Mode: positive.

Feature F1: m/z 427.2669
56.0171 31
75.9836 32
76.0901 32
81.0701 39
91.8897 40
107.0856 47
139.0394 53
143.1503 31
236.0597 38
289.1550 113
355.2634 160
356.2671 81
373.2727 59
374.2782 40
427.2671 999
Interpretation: Ion formula probably C21H40NaO7+. Another ion of the same compound would help confirm this. RT = 3.9 min

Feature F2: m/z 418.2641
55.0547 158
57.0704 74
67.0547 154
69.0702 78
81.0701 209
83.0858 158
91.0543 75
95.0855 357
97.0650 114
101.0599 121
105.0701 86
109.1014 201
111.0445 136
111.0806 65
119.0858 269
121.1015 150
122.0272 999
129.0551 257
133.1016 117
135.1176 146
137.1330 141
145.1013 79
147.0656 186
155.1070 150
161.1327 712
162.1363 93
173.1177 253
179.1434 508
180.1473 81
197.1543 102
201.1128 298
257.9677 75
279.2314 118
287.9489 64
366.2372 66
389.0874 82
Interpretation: Ion C21H40NO5S+, likely [M+H]+ of C21H39NO5S; structure open. This scan alone may not settle the call. RT = 3.9 min

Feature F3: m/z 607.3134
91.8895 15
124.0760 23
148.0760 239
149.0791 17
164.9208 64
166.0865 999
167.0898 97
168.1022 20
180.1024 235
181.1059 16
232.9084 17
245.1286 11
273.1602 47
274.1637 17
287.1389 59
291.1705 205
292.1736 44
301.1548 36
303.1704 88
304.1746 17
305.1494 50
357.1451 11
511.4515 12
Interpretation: Ion formula probably C33H43N4O7+. Class: Tetrapyrroles and derivatives. RT = 3.9 min

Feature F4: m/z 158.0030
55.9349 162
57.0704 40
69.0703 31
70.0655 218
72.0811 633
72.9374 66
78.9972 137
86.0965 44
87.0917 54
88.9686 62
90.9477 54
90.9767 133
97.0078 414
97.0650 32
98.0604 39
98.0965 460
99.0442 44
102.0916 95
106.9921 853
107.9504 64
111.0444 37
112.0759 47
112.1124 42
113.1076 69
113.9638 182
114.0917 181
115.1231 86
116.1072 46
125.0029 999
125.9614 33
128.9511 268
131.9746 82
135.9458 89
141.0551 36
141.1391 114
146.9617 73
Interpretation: No annotation. RT = 3.9 min

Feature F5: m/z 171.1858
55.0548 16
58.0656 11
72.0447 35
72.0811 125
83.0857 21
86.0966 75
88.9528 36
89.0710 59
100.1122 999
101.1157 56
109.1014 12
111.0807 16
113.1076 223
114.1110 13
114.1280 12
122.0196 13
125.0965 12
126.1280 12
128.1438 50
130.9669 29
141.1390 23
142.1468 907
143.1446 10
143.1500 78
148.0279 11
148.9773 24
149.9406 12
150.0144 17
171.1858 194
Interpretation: Ion C10H23N2+, likely [M+H]+ of C10H22N2; structure open. RT = 4.0 min.
Candidates for C10H22N2 [M+H]+, with the chance of each: N,N,N',N'-tetraethylethene-1,2-diamine, CCN(C=CN(CC)CC)CC: 0.17 | not listed: 0.83

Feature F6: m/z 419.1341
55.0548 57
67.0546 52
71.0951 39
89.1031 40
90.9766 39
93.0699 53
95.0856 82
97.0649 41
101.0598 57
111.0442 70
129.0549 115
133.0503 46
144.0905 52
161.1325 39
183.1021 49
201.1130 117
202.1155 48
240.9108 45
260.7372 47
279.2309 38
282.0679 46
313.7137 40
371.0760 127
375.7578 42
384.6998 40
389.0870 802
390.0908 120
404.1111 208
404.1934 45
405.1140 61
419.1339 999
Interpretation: Main product ions: 389.0870 C19H17O9+, 371.0760 C19H15O8+, 201.1130 C10H17O4+, 129.0549 C6H9O3+. [M+H]+ of C21H22O9; probably COc1ccc(-c2oc3c(OC)c(OC)c(OC)c(O)c3c(=O)c2OC)cc1OC or a near isomer. RT = 4.0 min.
Candidates for C21H22O9 [M+H]+, with the chance of each: Gardenin A, COc1cc(-c2cc(=O)c3c(O)c(OC)c(OC)c(OC)c3o2)cc(OC)c1OC: 0.20 | COc1c(O)cccc1-c1oc2c(OC)c(OC)c(OC)c(OC)c2c(=O)c1OC: 0.13 | Natsudaidain, COc1ccc(-c2oc3c(OC)c(OC)c(OC)c(OC)c3c(=O)c2O)cc1OC: 0.06 | COc1ccc(-c2oc3c(OC)c(OC)c(OC)c(O)c3c(=O)c2OC)cc1OC: 0.05 | 4'-Hydroxy-3',5,5',6,7,8-hexamethoxyflavone, COc1cc(-c2cc(=O)c3c(OC)c(OC)c(OC)c(OC)c3o2)cc(OC)c1O: 0.05 | not listed: 0.51

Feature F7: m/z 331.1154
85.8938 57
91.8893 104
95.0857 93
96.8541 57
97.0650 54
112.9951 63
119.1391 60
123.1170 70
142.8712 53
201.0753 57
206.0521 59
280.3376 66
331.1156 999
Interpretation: Ion formula probably C16H20NaO6+. This scan alone may not settle the call. RT = 4.0 min

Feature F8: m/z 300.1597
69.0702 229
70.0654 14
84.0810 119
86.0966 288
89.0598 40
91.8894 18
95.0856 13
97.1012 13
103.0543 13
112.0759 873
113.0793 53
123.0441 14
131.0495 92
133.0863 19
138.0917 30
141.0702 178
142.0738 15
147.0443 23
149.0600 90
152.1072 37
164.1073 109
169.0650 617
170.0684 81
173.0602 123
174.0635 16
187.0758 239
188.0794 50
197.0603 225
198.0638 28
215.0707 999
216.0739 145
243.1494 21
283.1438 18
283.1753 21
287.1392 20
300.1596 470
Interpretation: Assigned ions: 215.0707 C13H11O3+, 169.0650 C12H9O+, 112.0759 C6H10NO+, 86.0966 C5H12N+. [M+H]+ of C18H21NO3; best candidate, uncertain: O=C(C=CC=CC=Cc1ccc(O)c(O)c1)N1CCCCC1. RT = 4.0 min.
Candidates for C18H21NO3 [M+H]+, with the chance of each: O=C(C=CC=CC=Cc1ccc(O)c(O)c1)N1CCCCC1: 0.56 | not listed: 0.44

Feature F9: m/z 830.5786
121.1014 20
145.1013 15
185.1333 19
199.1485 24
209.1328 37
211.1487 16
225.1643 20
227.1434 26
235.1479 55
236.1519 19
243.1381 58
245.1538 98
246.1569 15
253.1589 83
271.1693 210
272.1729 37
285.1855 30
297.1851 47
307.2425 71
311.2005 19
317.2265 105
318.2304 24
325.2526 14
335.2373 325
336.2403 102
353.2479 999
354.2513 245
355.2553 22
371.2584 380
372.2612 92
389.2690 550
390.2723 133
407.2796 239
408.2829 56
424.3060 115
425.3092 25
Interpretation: [2M+NH4]+ of C24H38O5; best candidate, uncertain: 3-alpha-7-beta-12-keto, CC(CCC(=O)O)C1CCC2C3C(O)CC4CC(O)CCC4(C)C3CC(=O)C12C. Class: Steroids and steroid derivatives. Another ion of the same compound would help confirm this. RT = 4.0 min

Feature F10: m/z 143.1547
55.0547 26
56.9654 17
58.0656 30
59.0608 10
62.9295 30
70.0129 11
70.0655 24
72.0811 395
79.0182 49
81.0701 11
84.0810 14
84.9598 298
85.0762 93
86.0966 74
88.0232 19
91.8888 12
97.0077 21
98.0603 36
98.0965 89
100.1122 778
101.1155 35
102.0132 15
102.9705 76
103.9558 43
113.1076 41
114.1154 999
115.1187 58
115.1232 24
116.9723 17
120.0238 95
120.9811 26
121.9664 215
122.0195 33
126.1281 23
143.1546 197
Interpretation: Ion C8H19N2+, likely [M+H]+ of C8H18N2; structure open. RT = 4.0 min

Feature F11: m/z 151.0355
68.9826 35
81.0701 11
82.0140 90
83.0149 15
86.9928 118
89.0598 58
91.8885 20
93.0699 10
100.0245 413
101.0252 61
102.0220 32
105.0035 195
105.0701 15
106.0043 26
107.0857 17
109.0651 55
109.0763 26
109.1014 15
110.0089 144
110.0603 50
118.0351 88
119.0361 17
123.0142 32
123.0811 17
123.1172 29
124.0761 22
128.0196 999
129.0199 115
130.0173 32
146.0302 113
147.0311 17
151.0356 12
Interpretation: Likely magnesium adduct ion: MgC5H7N2O2+. RT = 4.1 min

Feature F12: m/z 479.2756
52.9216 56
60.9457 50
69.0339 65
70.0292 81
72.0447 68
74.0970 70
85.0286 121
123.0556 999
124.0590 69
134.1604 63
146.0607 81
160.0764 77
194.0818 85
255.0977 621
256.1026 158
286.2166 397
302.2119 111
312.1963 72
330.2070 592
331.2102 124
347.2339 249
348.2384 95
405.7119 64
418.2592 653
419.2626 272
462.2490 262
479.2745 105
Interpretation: Mass differences fit NH3 to 462.2490, C5H8O4 to 347.2339. Ion formula probably C25H39N2O7+. RT = 4.1 min

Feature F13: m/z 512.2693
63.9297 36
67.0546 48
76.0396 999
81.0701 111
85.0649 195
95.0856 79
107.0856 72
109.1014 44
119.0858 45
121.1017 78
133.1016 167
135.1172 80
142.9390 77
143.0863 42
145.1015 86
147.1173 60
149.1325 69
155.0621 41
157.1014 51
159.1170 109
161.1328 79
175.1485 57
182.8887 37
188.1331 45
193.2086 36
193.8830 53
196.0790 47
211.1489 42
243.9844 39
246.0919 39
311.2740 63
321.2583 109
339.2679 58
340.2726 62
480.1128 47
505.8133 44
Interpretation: Fragments: 133.1016 C10H13+, 85.0649 C5H9O+, 81.0701 C6H9+, 76.0396 C2H6NO2+. Ion formula probably C26H42NO7S+. RT = 4.1 min.
Candidates, with the chance of each: CC(CCC(=O)NCC(=O)O)C1CCC2C3CC=C4CC(OS(=O)(=O)O)CCC4(C)C3CCC12C as [M+H]+: 0.27 | CC(CCC(=O)NCC(=O)O)C1CCC2C3C(O)CC4CC(OS(=O)(=O)O)CCC4(C)C3CCC12C as [M+H-H2O]+: 0.05 | not listed: 0.68

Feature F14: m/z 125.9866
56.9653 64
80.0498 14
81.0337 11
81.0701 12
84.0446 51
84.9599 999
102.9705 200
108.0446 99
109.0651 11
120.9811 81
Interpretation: Likely calcium adduct ion: CaC3H4NO2+. RT = 4.1 min

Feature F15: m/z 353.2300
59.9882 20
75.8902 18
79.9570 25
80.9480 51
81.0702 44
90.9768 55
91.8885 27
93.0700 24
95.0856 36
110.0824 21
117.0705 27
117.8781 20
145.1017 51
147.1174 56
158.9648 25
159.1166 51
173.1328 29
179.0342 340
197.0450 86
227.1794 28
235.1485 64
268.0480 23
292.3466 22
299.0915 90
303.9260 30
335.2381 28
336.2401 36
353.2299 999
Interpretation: Ion formula probably C18H34NaO5+. This scan alone may not settle the call. RT = 4.1 min

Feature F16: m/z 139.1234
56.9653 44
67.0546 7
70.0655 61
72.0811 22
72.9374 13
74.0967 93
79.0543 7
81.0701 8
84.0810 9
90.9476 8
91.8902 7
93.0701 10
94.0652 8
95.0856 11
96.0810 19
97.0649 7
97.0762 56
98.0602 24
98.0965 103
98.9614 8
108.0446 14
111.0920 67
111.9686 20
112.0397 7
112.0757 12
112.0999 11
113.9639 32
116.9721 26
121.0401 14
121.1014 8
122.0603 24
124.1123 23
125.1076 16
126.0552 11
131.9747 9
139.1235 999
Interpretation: Mass differences fit C2H4 to 111.0920, C3H6 to 97.0762. Ion formula probably C8H15N2+. This spectrum alone may not be enough to confirm it. RT = 4.1 min

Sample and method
Species: Homo sapiens
Mass spectrometer: Q Exactive
Preparation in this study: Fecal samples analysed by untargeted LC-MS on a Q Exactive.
Clinical group: inflammatory bowel disease
Material: feces
Title: IBD Stool Samples Metabolomics
